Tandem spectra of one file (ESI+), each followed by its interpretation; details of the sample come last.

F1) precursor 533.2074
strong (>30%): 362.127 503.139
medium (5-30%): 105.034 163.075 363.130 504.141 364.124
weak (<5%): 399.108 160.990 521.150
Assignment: [M+H]+ of C26H25FN8O4; best candidate, uncertain: C#CCN(Cc1cc2c(=O)[nH]c(C)nc2cc1C)c1ccc(C(=O)NC(CCc2nn[nH]n2)C(=O)O)c(F)c1. A better scan would help confirm this. Retention 5.9 min.
Structure candidates for C26H25FN8O4 [M+H]+, most likely first: C#CCN(Cc1cc2c(=O)[nH]c(C)nc2cc1C)c1ccc(C(=O)NC(CCc2nn[nH]n2)C(=O)O)c(F)c1, p=65% | something else, p=35%

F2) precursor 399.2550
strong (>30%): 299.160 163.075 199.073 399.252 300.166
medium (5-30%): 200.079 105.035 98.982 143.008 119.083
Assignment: Ion C18H40O7P+, likely [M+H]+ of C18H39O7P; structure open. Retention 6.1 min.
Structure candidates for C18H39O7P [M+H]+, most likely first: Tri(butoxyethyl)phosphate, CCCCOCCOP(=O)(OCCOCCCC)OCCOCCCC, p=34% | tris[1-(2-methylpropoxy)ethyl] phosphate, CC(C)COC(C)OP(=O)(OC(C)OCC(C)C)OC(C)OCC(C)C, p=6% | tris(1-propoxypropyl) phosphate, CCCOC(CC)OP(=O)(OC(CC)OCCC)OC(CC)OCCC, p=6% | something else, p=54%

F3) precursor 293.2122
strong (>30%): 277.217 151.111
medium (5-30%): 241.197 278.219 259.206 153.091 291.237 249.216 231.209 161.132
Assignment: Ion formula probably C18H29O3+. Retention 6.2 min.

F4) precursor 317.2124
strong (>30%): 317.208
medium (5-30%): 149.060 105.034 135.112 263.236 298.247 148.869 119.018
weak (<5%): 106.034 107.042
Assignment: Ion formula probably C20H29O3+. Retention 6.2 min.

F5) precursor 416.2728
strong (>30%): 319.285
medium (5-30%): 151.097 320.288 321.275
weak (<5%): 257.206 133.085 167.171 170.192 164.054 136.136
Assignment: Fragments: 319.285 C18H39O4+, 164.054 C5H10NO5+, 151.097 C6H15O4+, 133.085 C6H13O3+. [M+NH4]+ of C18H38O7S; probably 2-[2-(2-dodecoxyethoxy)ethoxy]ethyl hydrogen sulfate, CCCCCCCCCCCCOCCOCCOCCOS(=O)(=O)O or a near isomer. Retention 6.3 min.
Structure candidates for C18H38O7S [M+NH4]+, most likely first: 2-[2-(2-dodecoxyethoxy)ethoxy]ethyl hydrogen sulfate, CCCCCCCCCCCCOCCOCCOCCOS(=O)(=O)O, p=72% | something else, p=28%

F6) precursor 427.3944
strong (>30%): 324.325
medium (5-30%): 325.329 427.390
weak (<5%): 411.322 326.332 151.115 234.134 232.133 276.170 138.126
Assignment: [M+H]+ of C25H50N2O3; a weak lead is carboxymethyl-dimethyl-[3-(octadecanoylamino)propyl]azanium, CCCCCCCCCCCCCCCCCC(=O)NCCC[N+](C)(C)CC(=O)[O-] or something close to it. Retention 6.3 min.
Structure candidates for C25H50N2O3 [M+H]+, most likely first: carboxymethyl-dimethyl-[3-(octadecanoylamino)propyl]azanium, CCCCCCCCCCCCCCCCCC(=O)NCCC[N+](C)(C)CC(=O)[O-], p=69% | CC(C)CCCCCCCCCCCCCCC(=O)NCCC[N+](C)(C)CC(=O)[O-], p=6% | something else, p=25%

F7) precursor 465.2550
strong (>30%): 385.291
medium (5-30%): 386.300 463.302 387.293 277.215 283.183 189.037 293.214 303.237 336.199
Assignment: Ion formula probably C20H43NaO8P+. Another ion of the same compound would help confirm this. Retention 6.4 min.

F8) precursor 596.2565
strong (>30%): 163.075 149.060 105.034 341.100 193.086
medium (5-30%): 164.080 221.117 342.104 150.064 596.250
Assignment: Fragments: 341.100 C19H17O6+, 163.075 C10H11O2+, 149.060 C9H9O2+, 105.034 C7H5O+. Ion C32H38NO10+, likely [M+NH4]+ of C32H34O10; structure open. Retention 6.5 min.

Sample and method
Source: Homo sapiens
Mass spectrometer: maXis
This injection: material: skin swab
Data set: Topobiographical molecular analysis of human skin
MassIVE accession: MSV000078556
